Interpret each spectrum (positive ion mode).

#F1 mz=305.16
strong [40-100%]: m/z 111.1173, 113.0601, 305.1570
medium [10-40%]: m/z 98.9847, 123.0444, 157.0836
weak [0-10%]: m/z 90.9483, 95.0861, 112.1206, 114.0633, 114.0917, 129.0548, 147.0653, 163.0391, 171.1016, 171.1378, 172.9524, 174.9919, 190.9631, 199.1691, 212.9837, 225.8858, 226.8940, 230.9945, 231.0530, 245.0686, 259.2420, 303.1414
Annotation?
Fragments with one fitting formula: 129.0548 C6H9O3+, 114.0917 C6H12NO+, 113.0601 C6H9O2+, 111.1173 C8H15+. No confident formula. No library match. RT 123 s.

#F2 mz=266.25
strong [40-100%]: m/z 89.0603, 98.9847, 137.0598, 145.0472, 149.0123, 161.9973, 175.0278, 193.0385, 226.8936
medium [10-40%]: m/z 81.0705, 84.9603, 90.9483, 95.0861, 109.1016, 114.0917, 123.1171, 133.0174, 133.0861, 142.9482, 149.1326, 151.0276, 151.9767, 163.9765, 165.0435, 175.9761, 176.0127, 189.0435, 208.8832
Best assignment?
Fragments with one fitting formula: 123.1171 C9H15+, 114.0917 C6H12NO+, 109.1016 C8H13+, 95.0861 C7H11+, 81.0705 C6H9+. No confident formula. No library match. RT 123 s.

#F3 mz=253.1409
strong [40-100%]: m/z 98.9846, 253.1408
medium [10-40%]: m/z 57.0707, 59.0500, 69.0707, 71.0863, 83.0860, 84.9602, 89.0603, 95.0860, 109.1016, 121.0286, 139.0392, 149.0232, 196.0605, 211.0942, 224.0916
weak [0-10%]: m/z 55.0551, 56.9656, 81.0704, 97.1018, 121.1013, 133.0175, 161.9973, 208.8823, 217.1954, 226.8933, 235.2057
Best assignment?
Fragments with one fitting formula: 109.1016 C8H13+, 97.1018 C7H13+, 95.0860 C7H11+, 89.0603 C4H9O2+, 83.0860 C6H11+, 81.0704 C6H9+, 71.0863 C5H11+, 69.0707 C5H9+, 59.0500 C3H7O+, 57.0707 C4H9+. Often a marker: 89.0603 (polyethylene glycol unit); isomers are possible. No confident formula. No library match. RT 124 s.

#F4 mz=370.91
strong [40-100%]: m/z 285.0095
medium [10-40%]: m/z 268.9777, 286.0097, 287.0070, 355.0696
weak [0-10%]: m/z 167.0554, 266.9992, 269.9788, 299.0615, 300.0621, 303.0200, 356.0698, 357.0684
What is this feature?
Reads as siloxane background ion. (p = 0.95). RT 124 s.

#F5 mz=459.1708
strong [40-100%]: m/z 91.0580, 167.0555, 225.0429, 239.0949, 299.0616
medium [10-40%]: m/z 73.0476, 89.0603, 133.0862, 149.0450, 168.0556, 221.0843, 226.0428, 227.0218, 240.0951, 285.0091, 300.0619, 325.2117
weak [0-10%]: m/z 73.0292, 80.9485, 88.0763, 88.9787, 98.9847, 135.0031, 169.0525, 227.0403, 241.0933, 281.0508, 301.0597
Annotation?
Reads as siloxane background ion. (p = 0.95). RT 125 s.

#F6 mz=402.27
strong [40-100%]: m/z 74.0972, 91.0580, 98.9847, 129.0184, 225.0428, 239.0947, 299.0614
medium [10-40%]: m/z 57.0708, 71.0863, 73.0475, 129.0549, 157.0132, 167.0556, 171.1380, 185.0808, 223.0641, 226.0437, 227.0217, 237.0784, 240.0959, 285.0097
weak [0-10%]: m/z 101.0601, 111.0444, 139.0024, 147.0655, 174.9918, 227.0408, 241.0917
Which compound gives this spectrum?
Fragments with one fitting formula: 129.0549 C6H9O3+, 111.0444 C6H7O2+, 101.0601 C5H9O2+, 74.0972 C4H12N+, 71.0863 C5H11+. No confident formula. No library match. RT 125 s.

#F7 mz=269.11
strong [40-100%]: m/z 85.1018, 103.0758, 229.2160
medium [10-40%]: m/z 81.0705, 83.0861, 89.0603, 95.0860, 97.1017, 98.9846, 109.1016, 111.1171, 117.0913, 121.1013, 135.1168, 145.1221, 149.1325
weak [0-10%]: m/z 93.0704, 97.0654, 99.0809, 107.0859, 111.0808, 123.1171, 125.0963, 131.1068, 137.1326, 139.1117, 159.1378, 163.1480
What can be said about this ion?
Fragments with one fitting formula: 131.1068 C7H15O2+, 117.0913 C6H13O2+, 111.0808 C7H11O+, 103.0758 C5H11O2+, 99.0809 C6H11O+, 97.0654 C6H9O+, 89.0603 C4H9O2+, 85.1018 C6H13+, 83.0861 C6H11+, 81.0705 C6H9+. Often a marker: 89.0603 (polyethylene glycol unit); isomers are possible. No confident formula. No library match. RT 126 s.

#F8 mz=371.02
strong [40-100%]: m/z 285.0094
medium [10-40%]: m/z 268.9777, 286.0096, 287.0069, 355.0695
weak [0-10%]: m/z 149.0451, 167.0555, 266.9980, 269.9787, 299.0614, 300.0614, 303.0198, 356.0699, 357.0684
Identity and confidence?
Reads as siloxane background ion. (p = 0.95). RT 126 s.

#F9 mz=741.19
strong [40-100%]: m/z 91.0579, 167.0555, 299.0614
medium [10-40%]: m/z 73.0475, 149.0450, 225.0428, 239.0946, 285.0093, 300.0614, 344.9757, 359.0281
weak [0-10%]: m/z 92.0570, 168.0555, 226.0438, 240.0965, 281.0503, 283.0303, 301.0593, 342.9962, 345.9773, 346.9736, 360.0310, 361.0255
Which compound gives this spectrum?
Reads as siloxane background ion. (p = 0.95). RT 126 s.

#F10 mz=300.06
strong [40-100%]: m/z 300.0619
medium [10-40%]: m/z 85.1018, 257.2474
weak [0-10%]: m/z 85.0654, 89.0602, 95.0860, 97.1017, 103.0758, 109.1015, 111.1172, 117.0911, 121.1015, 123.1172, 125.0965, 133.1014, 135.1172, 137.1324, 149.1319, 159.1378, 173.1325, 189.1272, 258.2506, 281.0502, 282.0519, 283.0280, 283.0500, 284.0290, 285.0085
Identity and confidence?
Fragments with one fitting formula: 97.1017 C7H13+, 95.0860 C7H11+, 89.0602 C4H9O2+, 85.1018 C6H13+, 85.0654 C5H9O+. Often a marker: 89.0602 (polyethylene glycol unit); isomers are possible. No confident formula. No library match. RT 127 s.

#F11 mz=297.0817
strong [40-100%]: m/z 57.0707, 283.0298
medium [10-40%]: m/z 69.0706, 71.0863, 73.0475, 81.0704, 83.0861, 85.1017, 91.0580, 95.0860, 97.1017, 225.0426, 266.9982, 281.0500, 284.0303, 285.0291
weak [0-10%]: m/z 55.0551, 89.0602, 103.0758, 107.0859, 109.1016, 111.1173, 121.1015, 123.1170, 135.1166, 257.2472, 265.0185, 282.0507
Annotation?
Fragments with one fitting formula: 103.0758 C5H11O2+, 95.0860 C7H11+, 89.0602 C4H9O2+, 85.1017 C6H13+, 83.0861 C6H11+, 81.0704 C6H9+, 71.0863 C5H11+, 69.0706 C5H9+. No confident formula. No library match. RT 127 s.

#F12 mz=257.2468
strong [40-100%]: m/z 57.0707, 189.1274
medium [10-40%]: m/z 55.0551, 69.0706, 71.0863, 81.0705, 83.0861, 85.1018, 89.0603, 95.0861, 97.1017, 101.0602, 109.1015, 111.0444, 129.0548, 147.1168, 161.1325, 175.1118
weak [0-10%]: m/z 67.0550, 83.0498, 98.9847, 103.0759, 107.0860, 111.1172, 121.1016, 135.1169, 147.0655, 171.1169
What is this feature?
Fragments with one fitting formula: 111.1172 C8H15+, 103.0759 C5H11O2+, 101.0602 C5H9O2+, 97.1017 C7H13+, 89.0603 C4H9O2+, 85.1018 C6H13+, 83.0861 C6H11+, 71.0863 C5H11+, 69.0706 C5H9+. No confident formula. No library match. RT 128 s.

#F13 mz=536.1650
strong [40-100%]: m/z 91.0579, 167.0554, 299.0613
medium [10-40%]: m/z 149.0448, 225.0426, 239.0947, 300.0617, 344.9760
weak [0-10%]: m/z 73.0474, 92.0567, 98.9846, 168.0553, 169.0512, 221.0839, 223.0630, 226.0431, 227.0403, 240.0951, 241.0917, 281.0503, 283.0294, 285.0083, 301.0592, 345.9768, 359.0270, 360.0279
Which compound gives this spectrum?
Reads as siloxane background ion. (p = 0.95). RT 128 s.

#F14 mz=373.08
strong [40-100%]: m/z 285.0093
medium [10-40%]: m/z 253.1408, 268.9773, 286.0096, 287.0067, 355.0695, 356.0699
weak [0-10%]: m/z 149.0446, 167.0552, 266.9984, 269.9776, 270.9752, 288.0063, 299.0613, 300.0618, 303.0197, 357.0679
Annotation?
Reads as siloxane background ion. (p = 0.95). RT 129 s.

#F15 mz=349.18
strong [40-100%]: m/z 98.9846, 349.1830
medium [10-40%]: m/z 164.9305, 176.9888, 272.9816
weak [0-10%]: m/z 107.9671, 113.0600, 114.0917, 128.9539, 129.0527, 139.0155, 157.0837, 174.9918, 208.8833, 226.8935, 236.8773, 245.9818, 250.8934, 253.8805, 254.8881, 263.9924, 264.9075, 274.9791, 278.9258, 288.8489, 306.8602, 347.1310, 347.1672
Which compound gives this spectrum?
Fragments with one fitting formula: 114.0917 C6H12NO+, 113.0600 C6H9O2+. No confident formula. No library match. RT 130 s.

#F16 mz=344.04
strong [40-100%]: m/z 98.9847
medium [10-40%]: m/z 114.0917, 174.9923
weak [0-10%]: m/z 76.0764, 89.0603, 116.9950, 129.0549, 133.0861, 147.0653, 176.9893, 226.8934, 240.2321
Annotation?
Fragments with one fitting formula: 114.0917 C6H12NO+, 89.0603 C4H9O2+. No confident formula. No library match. RT 131 s.

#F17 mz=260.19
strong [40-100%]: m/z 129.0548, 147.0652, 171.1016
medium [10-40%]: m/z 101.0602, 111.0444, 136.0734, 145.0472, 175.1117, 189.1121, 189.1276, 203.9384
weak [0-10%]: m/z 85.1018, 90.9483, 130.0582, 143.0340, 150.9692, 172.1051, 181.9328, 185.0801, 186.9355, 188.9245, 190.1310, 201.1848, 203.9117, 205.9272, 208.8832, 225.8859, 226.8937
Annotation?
No confident formula. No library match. RT 131 s.

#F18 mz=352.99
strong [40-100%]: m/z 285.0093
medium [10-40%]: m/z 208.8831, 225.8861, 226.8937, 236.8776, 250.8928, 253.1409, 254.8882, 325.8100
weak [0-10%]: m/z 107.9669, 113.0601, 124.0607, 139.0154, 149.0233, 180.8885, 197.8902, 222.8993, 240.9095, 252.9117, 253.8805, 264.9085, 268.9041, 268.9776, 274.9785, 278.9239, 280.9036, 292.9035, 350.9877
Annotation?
Reads as inorganic or metal-containing ion. (p = 0.80). RT 133 s.

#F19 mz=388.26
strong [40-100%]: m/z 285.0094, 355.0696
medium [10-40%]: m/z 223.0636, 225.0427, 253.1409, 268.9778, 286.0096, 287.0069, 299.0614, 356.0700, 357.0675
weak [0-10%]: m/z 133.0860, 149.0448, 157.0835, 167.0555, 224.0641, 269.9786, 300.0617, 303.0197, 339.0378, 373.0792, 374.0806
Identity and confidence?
Reads as siloxane background ion. (p = 0.95). RT 133 s.

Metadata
Organism or sample type: Theonella swinhoei
Instrument: Q Exactive
Preparation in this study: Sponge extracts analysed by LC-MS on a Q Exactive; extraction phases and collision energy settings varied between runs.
Data set: Theonella swinhoei (white chemotype)
